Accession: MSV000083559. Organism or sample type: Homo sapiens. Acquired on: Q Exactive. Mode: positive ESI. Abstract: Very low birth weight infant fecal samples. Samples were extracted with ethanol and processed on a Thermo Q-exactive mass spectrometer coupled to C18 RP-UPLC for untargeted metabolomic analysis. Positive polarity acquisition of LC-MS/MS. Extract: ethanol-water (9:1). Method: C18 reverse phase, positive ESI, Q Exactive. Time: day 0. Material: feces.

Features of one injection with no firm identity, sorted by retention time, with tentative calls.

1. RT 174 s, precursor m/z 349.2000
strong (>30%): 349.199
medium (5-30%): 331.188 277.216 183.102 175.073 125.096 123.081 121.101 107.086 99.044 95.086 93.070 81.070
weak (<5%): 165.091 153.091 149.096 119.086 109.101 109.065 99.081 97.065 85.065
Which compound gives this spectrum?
Ion C20H29O5+, likely [M+H]+ of C20H28O5; structure open.
Fragment ions: 81.070 = C6H9+; 85.065 = C5H9O+; 93.070 = C7H9+; 95.086 = C7H11+; 97.065 = C6H9O+; 99.044 = C5H7O2+; 99.081 = C6H11O+; 107.086 = C8H11+; 109.065 = C7H9O+; 109.101 = C8H13+; 119.086 = C9H11+; 121.101 = C9H13+; 123.081 = C8H11O+; 125.096 = C8H13O+; 149.096 = C10H13O+; 153.091 = C9H13O2+; 165.091 = C10H13O2+; 183.102 = C10H15O3+; 277.216 = C18H29O2+ (C2O3 lost); 349.199 = precursor

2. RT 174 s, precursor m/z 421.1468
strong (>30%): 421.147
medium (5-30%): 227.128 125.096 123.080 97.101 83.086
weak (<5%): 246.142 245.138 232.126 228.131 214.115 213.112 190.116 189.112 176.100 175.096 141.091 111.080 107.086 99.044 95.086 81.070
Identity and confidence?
Best ion formula, uncertain: C19H26NaO9+. This ion alone may not settle the call.
Fragment ions: 81.070 = C6H9+; 83.086 = C6H11+; 95.086 = C7H11+; 97.101 = C7H13+; 99.044 = C5H7O2+; 107.086 = C8H11+; 111.080 = C7H11O+; 123.080 = C8H11O+; 125.096 = C8H13O+; 141.091 = C8H13O2+; 175.096 = C8H15O4+; 189.112 = C9H17O4+; 213.112 = C11H17O4+; 227.128 = C12H19O4+; 421.147 = precursor

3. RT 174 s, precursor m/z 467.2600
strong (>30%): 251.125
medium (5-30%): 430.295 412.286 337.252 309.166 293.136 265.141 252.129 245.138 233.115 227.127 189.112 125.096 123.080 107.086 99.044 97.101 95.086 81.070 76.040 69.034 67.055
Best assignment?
Small ions: 107.086 C8H11+, 97.101 C7H13+, 95.086 C7H11+, 81.070 C6H9+, 76.040 C2H6NO2+, 69.034 C4H5O+, 67.055 C5H7+.

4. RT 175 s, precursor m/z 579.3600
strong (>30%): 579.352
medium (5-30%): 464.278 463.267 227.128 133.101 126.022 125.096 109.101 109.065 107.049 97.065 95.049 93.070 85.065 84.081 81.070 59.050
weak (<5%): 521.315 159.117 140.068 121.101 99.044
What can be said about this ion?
Small ions: 159.117 C12H15+, 133.101 C10H13+, 121.101 C9H13+, 109.101 C8H13+, 99.044 C5H7O2+, 93.070 C7H9+, 85.065 C5H9O+, 84.081 C5H10N+, 81.070 C6H9+, 59.050 C3H7O+.

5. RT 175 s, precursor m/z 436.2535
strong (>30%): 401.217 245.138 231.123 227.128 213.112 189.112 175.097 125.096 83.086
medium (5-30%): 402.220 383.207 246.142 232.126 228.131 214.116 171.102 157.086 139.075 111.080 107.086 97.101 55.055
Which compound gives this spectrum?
Best ion formula, uncertain: C20H38NO9+.
Fragment ions: 55.055 = C4H7+; 83.086 = C6H11+; 97.101 = C7H13+; 107.086 = C8H11+; 111.080 = C7H11O+; 125.096 = C8H13O+; 139.075 = C8H11O2+; 157.086 = C8H13O3+; 171.102 = C9H15O3+; 175.097 = C8H15O4+; 189.112 = C9H17O4+; 213.112 = C11H17O4+; 227.128 = C12H19O4+; 231.123 = C11H19O5+; 245.138 = C12H21O5+; 383.207 = C20H31O7+ (2 H2O + NH3 lost); 401.217 = C20H33O8+ (H2O + NH3 lost)

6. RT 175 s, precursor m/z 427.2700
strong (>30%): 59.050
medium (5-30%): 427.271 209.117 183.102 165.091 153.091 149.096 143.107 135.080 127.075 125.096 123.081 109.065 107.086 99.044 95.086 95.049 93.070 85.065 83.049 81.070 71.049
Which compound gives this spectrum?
Best ion formula, uncertain: C23H39O7+. This scan alone may not settle the call.
Fragment ions: 59.050 = C3H7O+; 71.049 = C4H7O+; 81.070 = C6H9+; 83.049 = C5H7O+; 85.065 = C5H9O+; 93.070 = C7H9+; 95.049 = C6H7O+; 95.086 = C7H11+; 99.044 = C5H7O2+; 107.086 = C8H11+; 109.065 = C7H9O+; 123.081 = C8H11O+; 125.096 = C8H13O+; 127.075 = C7H11O2+; 135.080 = C9H11O+; 143.107 = C8H15O2+; 149.096 = C10H13O+; 153.091 = C9H13O2+; 165.091 = C10H13O2+; 183.102 = C10H15O3+; 209.117 = C12H17O3+; 427.271 = precursor

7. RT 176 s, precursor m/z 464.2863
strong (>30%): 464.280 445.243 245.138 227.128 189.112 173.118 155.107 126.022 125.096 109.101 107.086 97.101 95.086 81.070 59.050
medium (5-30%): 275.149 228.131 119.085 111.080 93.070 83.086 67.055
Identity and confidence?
Best ion formula, uncertain: C22H42NO9+.
Fragment ions: 59.050 = C3H7O+; 67.055 = C5H7+; 81.070 = C6H9+; 83.086 = C6H11+; 93.070 = C7H9+; 95.086 = C7H11+; 97.101 = C7H13+; 107.086 = C8H11+; 109.101 = C8H13+; 111.080 = C7H11O+; 119.085 = C9H11+; 125.096 = C8H13O+; 155.107 = C9H15O2+; 173.118 = C9H17O3+; 189.112 = C9H17O4+; 227.128 = C12H19O4+; 245.138 = C12H21O5+; 275.149 = C13H23O6+

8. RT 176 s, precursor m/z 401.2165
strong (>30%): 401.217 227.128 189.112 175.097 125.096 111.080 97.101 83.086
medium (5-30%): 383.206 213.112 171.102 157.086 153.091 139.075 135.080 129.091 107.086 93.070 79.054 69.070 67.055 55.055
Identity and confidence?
Best ion formula, uncertain: C20H33O8+.
Fragment ions: 55.055 = C4H7+; 67.055 = C5H7+; 69.070 = C5H9+; 79.054 = C6H7+; 83.086 = C6H11+; 93.070 = C7H9+; 97.101 = C7H13+; 107.086 = C8H11+; 111.080 = C7H11O+; 125.096 = C8H13O+; 129.091 = C7H13O2+; 135.080 = C9H11O+; 139.075 = C8H11O2+; 153.091 = C9H13O2+; 157.086 = C8H13O3+; 171.102 = C9H15O3+; 175.097 = C8H15O4+; 189.112 = C9H17O4+; 213.112 = C11H17O4+; 227.128 = C12H19O4+; 383.206 = C20H31O7+ (H2O lost); 401.217 = precursor

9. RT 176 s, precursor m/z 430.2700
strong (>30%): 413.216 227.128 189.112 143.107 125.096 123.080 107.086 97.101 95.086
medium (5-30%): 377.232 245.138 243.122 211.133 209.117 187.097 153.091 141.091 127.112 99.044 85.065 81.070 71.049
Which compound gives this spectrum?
Small ions: 107.086 C8H11+, 97.101 C7H13+, 95.086 C7H11+, 81.070 C6H9+, 71.049 C4H7O+. Candidate ion formulas, none certain: C24H36N3O4+, score 0.17.

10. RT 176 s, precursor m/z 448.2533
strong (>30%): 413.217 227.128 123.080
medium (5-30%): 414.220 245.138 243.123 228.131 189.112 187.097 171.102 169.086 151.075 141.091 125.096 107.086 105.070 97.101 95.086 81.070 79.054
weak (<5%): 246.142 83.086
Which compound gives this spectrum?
Best ion formula, uncertain: C21H38NO9+.
Fragment ions: 79.054 = C6H7+; 81.070 = C6H9+; 83.086 = C6H11+; 95.086 = C7H11+; 97.101 = C7H13+; 105.070 = C8H9+; 107.086 = C8H11+; 123.080 = C8H11O+; 125.096 = C8H13O+; 141.091 = C8H13O2+; 151.075 = C9H11O2+; 169.086 = C9H13O3+; 171.102 = C9H15O3+; 187.097 = C9H15O4+; 189.112 = C9H17O4+; 227.128 = C12H19O4+; 243.123 = C12H19O5+; 245.138 = C12H21O5+; 413.217 = C21H33O8+ (H2O + NH3 lost)

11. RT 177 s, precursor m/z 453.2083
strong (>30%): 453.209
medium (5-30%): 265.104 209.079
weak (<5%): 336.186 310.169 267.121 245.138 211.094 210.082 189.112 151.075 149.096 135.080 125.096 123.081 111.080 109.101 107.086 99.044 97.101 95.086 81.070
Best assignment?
Ion C21H34NaO9+, likely [M+Na]+ of C21H34O9; structure open.
Fragment ions: 81.070 = C6H9+; 95.086 = C7H11+; 97.101 = C7H13+; 99.044 = C5H7O2+; 107.086 = C8H11+; 109.101 = C8H13+; 111.080 = C7H11O+; 123.081 = C8H11O+; 125.096 = C8H13O+; 135.080 = C9H11O+; 149.096 = C10H13O+; 151.075 = C9H11O2+; 189.112 = C9H17O4+; 209.079 = C9H14NaO4+; 211.094 = C9H16NaO4+; 245.138 = C12H21O5+; 265.104 = C12H18NaO5+; 267.121 = C12H20NaO5+; 453.209 = precursor

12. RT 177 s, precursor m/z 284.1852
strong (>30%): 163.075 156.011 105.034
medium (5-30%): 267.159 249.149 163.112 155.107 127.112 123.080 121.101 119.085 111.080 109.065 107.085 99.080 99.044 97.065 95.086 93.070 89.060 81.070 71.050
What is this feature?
Best ion formula, uncertain: C15H26NO4+.
Fragment ions: 71.050 = C4H7O+; 81.070 = C6H9+; 93.070 = C7H9+; 95.086 = C7H11+; 97.065 = C6H9O+; 99.044 = C5H7O2+; 99.080 = C6H11O+; 105.034 = C7H5O+; 107.085 = C8H11+; 109.065 = C7H9O+; 111.080 = C7H11O+; 119.085 = C9H11+; 121.101 = C9H13+; 123.080 = C8H11O+; 127.112 = C8H15O+; 155.107 = C9H15O2+; 163.112 = C11H15O+; 249.149 = C15H21O3+ (H2O + NH3 lost); 267.159 = C15H23O4+ (NH3 lost)

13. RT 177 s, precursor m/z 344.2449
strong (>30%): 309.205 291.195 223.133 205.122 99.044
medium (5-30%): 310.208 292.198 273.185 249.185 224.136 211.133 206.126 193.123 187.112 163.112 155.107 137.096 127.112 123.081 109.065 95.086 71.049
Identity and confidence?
Ion C18H34NO5+, likely [M+NH4]+ of C18H30O5; structure open.
Fragment ions: 71.049 = C4H7O+; 95.086 = C7H11+; 99.044 = C5H7O2+; 109.065 = C7H9O+; 123.081 = C8H11O+; 127.112 = C8H15O+; 137.096 = C9H13O+; 155.107 = C9H15O2+; 163.112 = C11H15O+; 187.112 = C13H15O+; 211.133 = C12H19O3+; 249.185 = C16H25O2+ (C2H9NO3 lost); 273.185 = C18H25O2+ (H9NO3 lost); 291.195 = C18H27O3+ (2 H2O + NH3 lost); 309.205 = C18H29O4+ (H2O + NH3 lost)

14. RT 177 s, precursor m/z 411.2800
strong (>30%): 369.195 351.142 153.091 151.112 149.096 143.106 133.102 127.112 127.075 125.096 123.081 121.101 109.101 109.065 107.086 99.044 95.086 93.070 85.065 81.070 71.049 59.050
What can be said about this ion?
Small ions: 133.102 C10H13+, 121.101 C9H13+, 109.101 C8H13+, 107.086 C8H11+, 95.086 C7H11+, 93.070 C7H9+, 81.070 C6H9+, 71.049 C4H7O+, 59.050 C3H7O+.

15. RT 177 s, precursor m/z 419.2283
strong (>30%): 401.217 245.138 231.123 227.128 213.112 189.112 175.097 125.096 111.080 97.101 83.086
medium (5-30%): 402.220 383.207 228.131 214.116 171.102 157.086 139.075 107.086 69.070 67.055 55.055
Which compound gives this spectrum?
Best ion formula, uncertain: C20H35O9+.
Fragment ions: 55.055 = C4H7+; 67.055 = C5H7+; 69.070 = C5H9+; 83.086 = C6H11+; 97.101 = C7H13+; 107.086 = C8H11+; 111.080 = C7H11O+; 125.096 = C8H13O+; 139.075 = C8H11O2+; 157.086 = C8H13O3+; 171.102 = C9H15O3+; 175.097 = C8H15O4+; 189.112 = C9H17O4+; 213.112 = C11H17O4+; 227.128 = C12H19O4+; 231.123 = C11H19O5+; 245.138 = C12H21O5+; 383.207 = C20H31O7+ (2 H2O lost); 401.217 = C20H33O8+ (H2O lost)
